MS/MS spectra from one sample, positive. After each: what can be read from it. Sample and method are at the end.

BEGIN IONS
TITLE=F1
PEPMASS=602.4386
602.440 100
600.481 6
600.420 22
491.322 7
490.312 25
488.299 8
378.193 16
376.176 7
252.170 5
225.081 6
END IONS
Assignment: Ion formula probably C34H61NNaO6+. This scan alone may not settle the call. It comes off at 11.8 min.

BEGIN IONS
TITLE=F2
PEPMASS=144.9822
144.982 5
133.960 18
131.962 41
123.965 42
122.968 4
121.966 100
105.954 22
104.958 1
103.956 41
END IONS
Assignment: Likely inorganic or metal-containing ion. It comes off at 11.9 min.

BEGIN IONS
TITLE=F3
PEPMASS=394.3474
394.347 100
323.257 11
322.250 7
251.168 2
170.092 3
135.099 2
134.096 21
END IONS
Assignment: Composition C28H44N+; not identified further. This scan alone may not settle the call. It comes off at 12.1 min.

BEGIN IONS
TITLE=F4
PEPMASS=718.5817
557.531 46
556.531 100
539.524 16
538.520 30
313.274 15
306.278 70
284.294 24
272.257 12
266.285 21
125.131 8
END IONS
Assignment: A weak lead: HexCer 34:0;O3, C40H79NO9, [M+H]+. It comes off at 12.2 min.
Assigned peaks: 266.285: C18H36N+ | 272.257: C16H34NO2+ | 284.294: C18H38NO+ | 306.278: C20H36NO+ | 313.274: C19H37O3+ | 538.520: C34H68NO3+ | 556.531: C34H70NO4+

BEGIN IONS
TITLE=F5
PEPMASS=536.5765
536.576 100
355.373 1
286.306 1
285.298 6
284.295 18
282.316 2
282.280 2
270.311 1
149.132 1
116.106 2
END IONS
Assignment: [M+H]+ of C36H73NO; a weak lead is N-octadecyloctadecanamide, CCCCCCCCCCCCCCCCCCNC(=O)CCCCCCCCCCCCCCCCC or something close to it. It comes off at 12.3 min.
Assigned peaks: 116.106: C6H14NO+ | 149.132: C11H17+ | 282.280: C18H36NO+ | 282.316: C19H40N+ | 284.295: C18H38NO+ | 536.576: C36H74NO+ (precursor)
Ranked candidates for C36H73NO [M+H]+: N-octadecyloctadecanamide, CCCCCCCCCCCCCCCCCCNC(=O)CCCCCCCCCCCCCCCCC 0.66 | 16-methyl-N-(16-methylheptadecyl)heptadecanamide, CC(C)CCCCCCCCCCCCCCCNC(=O)CCCCCCCCCCCCCCC(C)C 0.04 | something else 0.30

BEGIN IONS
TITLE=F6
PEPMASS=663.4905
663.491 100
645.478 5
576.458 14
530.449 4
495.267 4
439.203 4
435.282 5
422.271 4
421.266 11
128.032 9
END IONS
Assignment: [M+Na]+ of C36H68N2O7; a weak lead is Topostin D (D640), CCCCCCCCCCCCCC(CC(=O)NCC(=O)NC(CO)C(=O)O)OC(=O)CCCCCCCCCCCC(C)C or something close to it. It comes off at 12.4 min.
Assigned peaks: 128.032: C3H7NNaO3+ | 421.266: C21H38N2NaO5+ | 435.282: C22H40N2NaO5+ | 576.458: C33H63NNaO5+ (C3H5NO2 lost) | 645.478: C36H66N2NaO6+ (H2O lost) | 663.491: C36H68N2NaO7+ (precursor)
Ranked candidates for C36H68N2O7 [M+Na]+: CC(C)CCCCCCCCCCCC(=O)OC(CCCCCCCCCCC(C)C)CC(=O)NCC(=O)NC(CO)C(=O)O 0.30 | Topostin D (D640), CCCCCCCCCCCCCC(CC(=O)NCC(=O)NC(CO)C(=O)O)OC(=O)CCCCCCCCCCCC(C)C 0.11 | NAGlySer 15:0/16:0, CCCCCCCCCCCCCCC(=O)OC(CCCCCCCC)CCCCCCC(=O)NCC(=O)NC(CO)C(=O)O 0.04 | CC(C)CCCCCCCCCCCC(CC(=O)NCC(=O)NC(CO)C(=O)O)OC(=O)CCCCCCCCCCC(C)C (in silico) 0.03 | something else 0.52

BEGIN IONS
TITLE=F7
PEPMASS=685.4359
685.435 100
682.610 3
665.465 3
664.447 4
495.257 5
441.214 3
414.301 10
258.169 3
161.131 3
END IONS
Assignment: Ion formula probably C42H63NaO4P+. This ion alone may not settle the call. It comes off at 12.4 min.

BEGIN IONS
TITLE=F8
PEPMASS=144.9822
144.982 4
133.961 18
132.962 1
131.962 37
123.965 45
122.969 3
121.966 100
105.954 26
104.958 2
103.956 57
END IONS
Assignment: Likely inorganic or metal-containing ion. It comes off at 12.4 min.

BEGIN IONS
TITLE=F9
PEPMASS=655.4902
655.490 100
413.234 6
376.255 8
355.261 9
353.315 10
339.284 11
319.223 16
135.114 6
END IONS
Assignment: Ion formula probably C39H68NaO6+. This scan alone may not settle the call. It comes off at 12.7 min.

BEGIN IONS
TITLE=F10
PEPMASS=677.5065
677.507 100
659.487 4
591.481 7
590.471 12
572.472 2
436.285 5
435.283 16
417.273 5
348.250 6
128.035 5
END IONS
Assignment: Ion C37H70N2NaO7+, likely [M+Na]+ of C37H70N2O7; structure open. This scan alone may not settle the call. It comes off at 12.7 min.
Assigned peaks: 128.035: C5H6NO3+ | 348.250: C19H35NNaO3+ | 417.273: C22H38N2NaO4+ | 435.283: C22H40N2NaO5+ | 677.507: C37H70N2NaO7+ (precursor)
Ranked candidates for C37H70N2O7 [M+Na]+: CC(C)CCCCCCCCCCCC(=O)OC(CCCCCCCCCCCC(C)C)CC(=O)NCC(=O)NC(CO)C(=O)O 0.30 | NAGlySer 15:0/17:0, CCCCCCCCCCCCCCC(=O)OC(CCCCCCCC)CCCCCCCC(=O)NCC(=O)NC(CO)C(=O)O 0.14 | CCCC(C)CCCCCCCCCC(CC(=O)NCC(=O)NC(CO)C(=O)O)OC(=O)CCCCCCCCCCCC(C)C 0.04 | something else 0.52

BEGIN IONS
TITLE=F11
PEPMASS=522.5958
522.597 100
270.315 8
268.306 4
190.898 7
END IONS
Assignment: Ion formula probably C36H76N+. It comes off at 12.8 min.

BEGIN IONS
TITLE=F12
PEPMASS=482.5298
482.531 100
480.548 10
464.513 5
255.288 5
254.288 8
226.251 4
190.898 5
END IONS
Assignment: Likely inorganic or metal-containing ion. It comes off at 13.0 min.

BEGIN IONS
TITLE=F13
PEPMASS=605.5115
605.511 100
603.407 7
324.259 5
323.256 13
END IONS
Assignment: Ion formula probably C36H70NaO5+. It comes off at 13.1 min.
Assigned peaks: 323.256: C18H36NaO3+ | 605.511: C36H70NaO5+ (precursor)
Ranked candidates for C36H70O5 [M+Na]+: 12-(12-hydroxyoctadecanoyloxy)octadecanoic acid, CCCCCCC(O)CCCCCCCCCCC(=O)OC(CCCCCC)CCCCCCCCCCC(=O)O 0.14 | 2-(18-hydroxyoctadecanoyloxy)octadecanoic acid, CCCCCCCCCCCCCCCCC(OC(=O)CCCCCCCCCCCCCCCCCO)C(=O)O 0.06 | 2-(12-hydroxyoctadecanoyloxy)octadecanoic acid, CCCCCCCCCCCCCCCCC(OC(=O)CCCCCCCCCCC(O)CCCCCC)C(=O)O 0.06 | 12-(7-hydroxyoctadecanoyloxy)octadecanoic acid, CCCCCCCCCCCC(O)CCCCCC(=O)OC(CCCCCC)CCCCCCCCCCC(=O)O 0.04 | 12-hydroxyoctadecanoyl 12-hydroxyoctadecanoate, CCCCCCC(O)CCCCCCCCCCC(=O)OC(=O)CCCCCCCCCCC(O)CCCCCC 0.03 | something else 0.67

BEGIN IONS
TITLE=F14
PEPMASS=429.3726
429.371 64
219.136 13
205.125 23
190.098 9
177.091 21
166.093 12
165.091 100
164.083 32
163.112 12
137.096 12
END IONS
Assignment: Ion C29H49O2+, likely [M+H]+ of C29H48O2; structure open. Likely class: Prenol lipids. It comes off at 13.1 min.
Assigned peaks: 137.096: C9H13O+ | 163.112: C11H15O+ | 164.083: C10H12O2+• | 165.091: C10H13O2+ | 177.091: C11H13O2+ | 429.371: C29H49O2+ (precursor)
Ranked candidates for C29H48O2 [M+H]+: C=C(C)CCCC(C)CCCC(C)CCCC1(C)CCc2c(C)c(O)c(C)c(C)c2O1 0.30 | C=C(C)C(CCC(C)CCCC(C)C)CCC1(C)CCc2c(C)c(O)c(C)c(C)c2O1 0.03 | something else 0.67

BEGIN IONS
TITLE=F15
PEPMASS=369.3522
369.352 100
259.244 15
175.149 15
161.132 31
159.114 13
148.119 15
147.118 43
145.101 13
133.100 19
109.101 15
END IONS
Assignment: Tentatively Cholesterol, CC(C)CCCC(C)C1CCC2C3CC=C4CC(O)CCC4(C)C3CCC12C (C27H46O, [M+H-H2O]+). It comes off at 13.1 min.
Assigned peaks: 109.101: C8H13+ | 133.100: C10H13+ | 145.101: C11H13+ | 147.118: C11H15+ | 161.132: C12H17+ | 175.149: C13H19+ | 369.352: C27H45+ (precursor)
Ranked candidates for C27H46O [M+H-H2O]+: Cholesterol, CC(C)CCCC(C)C1CCC2C3CC=C4CC(O)CCC4(C)C3CCC12C 0.58 | something else 0.42

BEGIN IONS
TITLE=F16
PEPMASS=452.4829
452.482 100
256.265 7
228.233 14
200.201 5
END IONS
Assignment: [M+H]+ of C30H61NO; a weak lead is N-hexadecyltetradecanamide, CCCCCCCCCCCCCCCCNC(=O)CCCCCCCCCCCCC or something close to it. Likely class: Fatty Acyls. It comes off at 13.1 min.
Assigned peaks: 200.201: C12H26NO+ | 228.233: C14H30NO+ | 452.482: C30H62NO+ (precursor)
Ranked candidates for C30H61NO [M+H]+: N-hexadecyltetradecanamide, CCCCCCCCCCCCCCCCNC(=O)CCCCCCCCCCCCC 0.36 | N-octadecyldodecanamide, CCCCCCCCCCCCCCCCCCNC(=O)CCCCCCCCCCC 0.33 | N-tetradecylhexadecanamide, CCCCCCCCCCCCCCCC(=O)NCCCCCCCCCCCCCC 0.11 | something else 0.20

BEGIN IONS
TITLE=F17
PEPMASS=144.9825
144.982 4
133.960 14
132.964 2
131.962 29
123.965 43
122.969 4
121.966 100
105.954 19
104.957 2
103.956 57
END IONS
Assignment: Likely inorganic or metal-containing ion. It comes off at 13.5 min.

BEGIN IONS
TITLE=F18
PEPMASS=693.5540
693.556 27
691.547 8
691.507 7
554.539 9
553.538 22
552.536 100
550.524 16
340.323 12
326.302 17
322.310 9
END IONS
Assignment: Probably PE-Cer 35:0;O3, C37H77N2O7P, as [M+H]+. It comes off at 13.6 min.
Assigned peaks: 322.310: C21H40NO+ | 340.323: C21H42NO2+ | 552.536: C35H70NO3+ | 693.556: C37H78N2O7P+ (precursor)

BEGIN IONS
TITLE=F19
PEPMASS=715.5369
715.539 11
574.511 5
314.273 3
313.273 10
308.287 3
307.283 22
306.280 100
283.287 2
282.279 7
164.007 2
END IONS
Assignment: Probably PE-Cer 35:0;O3, C37H77N2O7P, as [M+Na]+. This ion alone may not settle the call. It comes off at 13.6 min.
Assigned peaks: 282.279: C18H36NO+ | 306.280: C20H36NO+ | 715.539: C37H77N2NaO7P+ (precursor)

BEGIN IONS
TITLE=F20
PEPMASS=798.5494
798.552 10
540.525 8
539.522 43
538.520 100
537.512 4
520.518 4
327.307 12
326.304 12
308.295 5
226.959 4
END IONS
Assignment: A weak lead: PI-Cer 34:0;O3, C40H80NO12P, [M+H]+. This scan alone may not settle the call. It comes off at 13.6 min.
Assigned peaks: 226.959: C4H4O9P+ | 308.295: C20H38NO+ | 326.304: C20H40NO2+ | 538.520: C34H68NO3+ | 798.552: C40H81NO12P+ (precursor)

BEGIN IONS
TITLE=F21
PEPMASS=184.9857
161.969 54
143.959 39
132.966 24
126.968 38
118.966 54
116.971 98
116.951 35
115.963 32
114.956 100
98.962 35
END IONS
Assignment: Likely inorganic or metal-containing ion. It comes off at 13.7 min.

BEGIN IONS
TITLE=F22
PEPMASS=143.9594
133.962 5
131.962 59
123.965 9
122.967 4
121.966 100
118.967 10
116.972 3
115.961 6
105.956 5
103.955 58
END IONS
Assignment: Likely inorganic or metal-containing ion. It comes off at 13.7 min.

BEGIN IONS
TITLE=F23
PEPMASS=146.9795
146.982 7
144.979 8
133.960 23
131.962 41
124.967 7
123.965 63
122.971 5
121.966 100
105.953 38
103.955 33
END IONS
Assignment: Likely inorganic or metal-containing ion. It comes off at 13.8 min.

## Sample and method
Organism or sample type: Homo sapiens
MS platform: maXis
Study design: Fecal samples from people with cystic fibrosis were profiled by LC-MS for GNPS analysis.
Material: feces
Clinical group: cystic fibrosis
Project: CF Fecal study
